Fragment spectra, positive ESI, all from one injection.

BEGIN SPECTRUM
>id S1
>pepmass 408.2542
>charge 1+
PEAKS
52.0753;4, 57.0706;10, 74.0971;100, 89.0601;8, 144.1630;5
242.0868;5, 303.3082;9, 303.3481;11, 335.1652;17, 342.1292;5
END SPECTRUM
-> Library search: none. Candidate ion formulas, none certain: C26H34NO3+ 0.28. Low-mass fragments fit 89.0601 C4H9O2+, 74.0971 C4H12N+. Retention 672 s.

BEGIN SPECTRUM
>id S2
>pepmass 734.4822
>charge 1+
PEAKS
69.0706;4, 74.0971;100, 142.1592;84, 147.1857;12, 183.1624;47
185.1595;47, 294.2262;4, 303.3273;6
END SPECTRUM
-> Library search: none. Formula: undetermined. Low-mass fragments fit 142.1592 C9H20N+, 74.0971 C4H12N+. Retention 676 s.

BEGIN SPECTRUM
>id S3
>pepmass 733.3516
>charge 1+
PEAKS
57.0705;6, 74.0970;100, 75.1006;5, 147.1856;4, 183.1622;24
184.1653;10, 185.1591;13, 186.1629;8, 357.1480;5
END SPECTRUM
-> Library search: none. Formula: undetermined. Low-mass fragments fit 74.0970 C4H12N+, 57.0705 C4H9+. Retention 681 s.

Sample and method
Source given for the study: environmental samples
Acquired on: Q Exactive HF
Preparation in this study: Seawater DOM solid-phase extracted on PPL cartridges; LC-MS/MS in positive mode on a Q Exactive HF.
Extract: PPL solid-phase extraction
Material: seawater dissolved organic matter
Setting: incubation experiment E2
Method: LC-MS/MS positive mode, Q Exactive HF
Study: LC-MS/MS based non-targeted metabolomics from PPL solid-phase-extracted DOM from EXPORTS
Keywords: DOM, LC-MS/MS
MassIVE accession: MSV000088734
